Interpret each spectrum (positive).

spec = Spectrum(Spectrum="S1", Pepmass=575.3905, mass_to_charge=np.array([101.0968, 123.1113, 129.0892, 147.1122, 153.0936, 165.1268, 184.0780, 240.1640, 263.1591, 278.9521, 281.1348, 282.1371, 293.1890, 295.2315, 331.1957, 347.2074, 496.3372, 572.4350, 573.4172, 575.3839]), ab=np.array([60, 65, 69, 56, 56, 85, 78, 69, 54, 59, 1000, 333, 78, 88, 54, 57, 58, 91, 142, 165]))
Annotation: Best ion formula, uncertain: C32H56NaO7+. Another ion of the same compound would help confirm this. Observed at 8.2 min.
Peak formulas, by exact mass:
101.0968 = C6H13O+
129.0892 = C7H13O2+
165.1268 = C11H17O+
263.1591 = C14H24NaO3+
347.2074 = C17H31O7+

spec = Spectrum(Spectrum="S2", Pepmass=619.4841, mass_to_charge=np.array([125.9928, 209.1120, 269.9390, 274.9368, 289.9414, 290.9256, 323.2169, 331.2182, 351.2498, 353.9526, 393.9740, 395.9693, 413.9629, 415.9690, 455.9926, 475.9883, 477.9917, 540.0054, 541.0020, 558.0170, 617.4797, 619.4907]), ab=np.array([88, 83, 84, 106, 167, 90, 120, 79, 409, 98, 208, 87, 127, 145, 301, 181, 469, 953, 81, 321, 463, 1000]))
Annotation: Best ion formula, uncertain: C36H68NaO6+. This spectrum alone may not be enough to confirm it. Some main peaks are unassigned, so the spectrum may be mixed. Observed at 9.2 min.

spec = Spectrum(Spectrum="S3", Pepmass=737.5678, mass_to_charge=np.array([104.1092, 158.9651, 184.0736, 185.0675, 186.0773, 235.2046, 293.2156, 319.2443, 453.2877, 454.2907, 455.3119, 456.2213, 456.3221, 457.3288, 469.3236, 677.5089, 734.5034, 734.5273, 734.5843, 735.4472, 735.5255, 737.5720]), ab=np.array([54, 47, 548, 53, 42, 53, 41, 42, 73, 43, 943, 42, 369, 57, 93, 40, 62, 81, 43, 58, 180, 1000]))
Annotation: Ranked ion formulas (unconfirmed): C42H77N2O8+ (score 0.22, explains 68%). Observed at 8.8 min.

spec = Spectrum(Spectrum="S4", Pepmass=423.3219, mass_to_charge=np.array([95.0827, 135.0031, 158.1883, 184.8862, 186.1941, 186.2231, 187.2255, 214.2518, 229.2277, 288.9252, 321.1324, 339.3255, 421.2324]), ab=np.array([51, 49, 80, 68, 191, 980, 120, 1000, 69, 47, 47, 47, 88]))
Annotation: Ranked ion formulas (unconfirmed): C24H43N2O4+ (score 0.13, explains 50%). Observed at 9.1 min.

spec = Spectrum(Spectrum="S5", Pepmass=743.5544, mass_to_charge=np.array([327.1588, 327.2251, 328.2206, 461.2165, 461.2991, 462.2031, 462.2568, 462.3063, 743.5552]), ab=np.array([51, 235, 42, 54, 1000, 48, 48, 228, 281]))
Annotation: Best ion formula, uncertain: C42H80O8P+. Another ion of the same compound would help confirm this. Observed at 10.2 min.
Peak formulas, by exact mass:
461.2991 = C24H46O6P+
743.5552 = C42H80O8P+ precursor

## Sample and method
Source given for the study: animalia
MS platform: maXis
Preparation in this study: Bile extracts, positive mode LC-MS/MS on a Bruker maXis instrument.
Material: bile
Method: positive mode LC-MS/MS, maXis
Data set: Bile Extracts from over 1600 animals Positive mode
Tags: Bile Acids, Animals, Bile Salts
